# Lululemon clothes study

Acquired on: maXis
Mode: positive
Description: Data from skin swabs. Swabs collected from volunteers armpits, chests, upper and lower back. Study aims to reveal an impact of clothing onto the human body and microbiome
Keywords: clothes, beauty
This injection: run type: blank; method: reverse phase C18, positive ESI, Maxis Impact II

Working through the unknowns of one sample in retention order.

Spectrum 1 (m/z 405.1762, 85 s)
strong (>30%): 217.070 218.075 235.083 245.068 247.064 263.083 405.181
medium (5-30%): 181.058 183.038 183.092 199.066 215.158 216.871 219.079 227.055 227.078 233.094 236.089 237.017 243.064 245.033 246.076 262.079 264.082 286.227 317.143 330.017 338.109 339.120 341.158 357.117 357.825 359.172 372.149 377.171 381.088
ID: Losses from the precursor: CH2O2 to 359.172, CH2O2 + H2O to 341.158. Formula candidates: C19H25N4O6+ (83% of fragment height). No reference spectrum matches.

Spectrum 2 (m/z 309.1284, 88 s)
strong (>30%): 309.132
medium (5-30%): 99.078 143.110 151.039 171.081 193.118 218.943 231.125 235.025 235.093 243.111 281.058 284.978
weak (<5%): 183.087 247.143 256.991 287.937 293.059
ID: Best ion formula, uncertain: C14H22NaO6+. This ion alone may not settle the call.

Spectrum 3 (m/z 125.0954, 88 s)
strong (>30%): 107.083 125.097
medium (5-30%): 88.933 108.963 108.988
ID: The ion is C8H13O+. This scan alone may not settle the call.

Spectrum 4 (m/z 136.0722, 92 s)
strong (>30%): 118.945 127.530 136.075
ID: Best ion formula, uncertain: C6H11NNaO+. This scan alone may not settle the call.

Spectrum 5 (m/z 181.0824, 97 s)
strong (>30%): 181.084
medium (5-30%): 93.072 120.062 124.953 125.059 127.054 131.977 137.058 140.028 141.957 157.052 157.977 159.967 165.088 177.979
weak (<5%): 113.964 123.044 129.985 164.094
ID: Likely inorganic or metal-containing ion. This scan alone may not settle the call. Estimated probability 0.75.

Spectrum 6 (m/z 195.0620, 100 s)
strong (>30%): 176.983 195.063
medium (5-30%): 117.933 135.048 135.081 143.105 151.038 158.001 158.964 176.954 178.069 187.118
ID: Best ion formula, uncertain: C8H12NaO4+. This scan alone may not settle the call.

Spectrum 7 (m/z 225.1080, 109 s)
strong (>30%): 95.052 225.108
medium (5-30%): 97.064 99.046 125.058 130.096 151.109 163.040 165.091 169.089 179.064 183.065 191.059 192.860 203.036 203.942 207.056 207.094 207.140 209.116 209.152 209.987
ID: Losses from the precursor: C2H2O3 to 151.109. By mass alone: 130.096 C5H12N3O+. Formula: undetermined. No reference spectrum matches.

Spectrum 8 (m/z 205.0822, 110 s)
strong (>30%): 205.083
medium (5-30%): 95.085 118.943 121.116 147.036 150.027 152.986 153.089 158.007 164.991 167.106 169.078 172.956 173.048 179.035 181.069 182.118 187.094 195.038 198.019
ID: Best ion formula, uncertain: C10H14NaO3+. This ion alone may not settle the call.
